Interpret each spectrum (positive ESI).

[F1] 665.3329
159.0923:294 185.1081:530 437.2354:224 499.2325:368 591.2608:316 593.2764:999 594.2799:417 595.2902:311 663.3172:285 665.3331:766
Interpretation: Low-mass fragments fit 159.0923 C10H11N2+. Possible markers: 159.0923 (tryptophan immonium). RT = 254 s

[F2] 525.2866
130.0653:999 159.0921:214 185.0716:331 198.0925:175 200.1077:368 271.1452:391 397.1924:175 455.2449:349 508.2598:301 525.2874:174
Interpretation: Losses from the precursor: NH3 to 508.2598. Low-mass fragments fit 159.0921 C10H11N2+, 130.0653 C9H8N+. Possible markers: 159.0921 (tryptophan immonium), 130.0653 (indole methylene). Formula candidates: C24H41N6O5S+ (85% of fragment height). RT = 256 s

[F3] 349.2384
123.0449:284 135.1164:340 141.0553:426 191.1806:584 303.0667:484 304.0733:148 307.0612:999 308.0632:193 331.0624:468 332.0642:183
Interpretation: C21H33O4+; most likely C21H32O4 as [M+H]+. No structure assigned. Much of the strong signal is not assigned to this ion. RT = 258 s

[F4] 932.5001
130.0652:172[C9H8N+] 134.0606:541[C8H8NO+] 152.0709:999[C8H10NO2+] 345.2067:236[C21H29O4+] 405.2272:283[C23H33O6+] 443.2415:174 511.2656:142[C37H35O2+] 529.2667:460[C26H41O11+] 530.2778:185[C29H40NO8+] 930.4539:205
Interpretation: [M+H]+ of C49H73NO16; a weak lead is monodeglucosyl avenacin A-1, CNc1ccccc1C(=O)OC1CC2(C)C(O)CC3(C)C4(C)CCC5C(C)(CO)C(OC6OCC(O)C(O)C6OC6OC(CO)C(O)C(O)C6O)CCC5(C)C4CC4OC43C2CC1(C)C=O or something close to it. Class: Prenol lipids. This scan alone may not settle the call. Estimated probability 0.51. RT = 258 s.
Structure candidates for C49H73NO16 [M+H]+, most likely first: monodeglucosyl avenacin A-1, CNc1ccccc1C(=O)OC1CC2(C)C(O)CC3(C)C4(C)CCC5C(C)(CO)C(OC6OCC(O)C(O)C6OC6OC(CO)C(O)C(O)C6O)CCC5(C)C4CC4OC43C2CC1(C)C=O, p=10%; CNc1ccccc1C(=O)OC1CC2(C)C(O)CC3(C)C4(C)CCC5C(C)(CO)C(OC6OCC(OC7OC(CO)C(O)C(O)C7O)C(O)C6O)CCC5(C)C4CC4OC43C2CC1(C)C=O, p=5%; CNc1ccccc1C(=O)OC1CC2(C)C(O)CC3(C)C4(C)CCC5C(C)(C)C(OC6OCC(O)C(O)C6OC6OC(CO)C(O)C(O)C6O)CCC5(C)C4CC4OC43C2(O)CC1(C)C=O (in silico), p=4%; none of these, p=81%

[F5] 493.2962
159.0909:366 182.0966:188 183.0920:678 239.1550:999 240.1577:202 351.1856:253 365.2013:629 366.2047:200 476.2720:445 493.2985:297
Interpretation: Unassigned. RT = 261 s

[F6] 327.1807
105.0693:871[C8H9+] 119.0850:714[C9H11+] 133.1015:975[C10H13+] 175.1481:904[C13H19+] 189.0920:763 189.1646:743[C14H21+] 203.1450:760 217.1602:739[C15H21O+] 235.1700:999[C15H23O2+] 245.1527:848
Interpretation: C17H27O6+; most likely C17H26O6 as [M+H]+. No structure assigned. Estimated probability 0.83. RT = 261 s.
Structure candidates for C17H26O6 [M+H]+, most likely first: 2-(1-carboxyundec-10-enyl)-5-oxooxolane-2-carboxylic acid, C=CCCCCCCCCC(C(=O)O)C1(C(=O)O)CCC(=O)O1, p=29%; CCCCCCC1C=CC(C(C)C(=O)O)C(C(=O)O)C1C(=O)O, p=4%; CCCCCCC1C=CC(CCC(=O)O)C(C(=O)O)C1C(=O)O, p=3%; none of these, p=64%

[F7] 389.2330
132.0445:86 150.0559:77 163.0395:999[C9H7O3+] 164.0424:91 181.0500:423[C9H9O4+] 189.1646:59[C14H21+] 191.1797:98[C14H23+] 353.2131:66[C23H29O3+] 371.2229:178[C23H31O4+] 376.2602:268
Interpretation: [M+H]+ of C23H32O5; a weak lead is Mer-NF5003E, CC1CCC2C(C)(C)C(O)CCC2(C)C12Cc1c(O)cc(CO)c(C=O)c1O2 or something close to it. Estimated probability 0.60. RT = 265 s.
Structure candidates for C23H32O5 [M+H]+, most likely first: Mer-NF5003E, CC1CCC2C(C)(C)C(O)CCC2(C)C12Cc1c(O)cc(CO)c(C=O)c1O2, p=35%; Myrothecisin D, CC1CCC2C(=CCC(O)C2(C)C)C1(C)Cc1c(O)cc(CO)c(C=O)c1O, p=19%; CC1CCC2C(C)(C)C(O)CCC2(C)C12Cc1c(cc(CO)c(C=O)c1O)O2, p=13%; none of these, p=33%

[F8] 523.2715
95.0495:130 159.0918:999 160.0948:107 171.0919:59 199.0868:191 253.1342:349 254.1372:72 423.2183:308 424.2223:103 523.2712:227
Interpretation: Low-mass fragments fit 171.0919 C11H11N2+, 159.0918 C10H11N2+, 95.0495 C6H7O+. Possible markers: 159.0918 (tryptophan immonium). RT = 265 s

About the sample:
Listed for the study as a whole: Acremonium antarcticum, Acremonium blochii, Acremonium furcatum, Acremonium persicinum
MS platform: impact HD
Preparation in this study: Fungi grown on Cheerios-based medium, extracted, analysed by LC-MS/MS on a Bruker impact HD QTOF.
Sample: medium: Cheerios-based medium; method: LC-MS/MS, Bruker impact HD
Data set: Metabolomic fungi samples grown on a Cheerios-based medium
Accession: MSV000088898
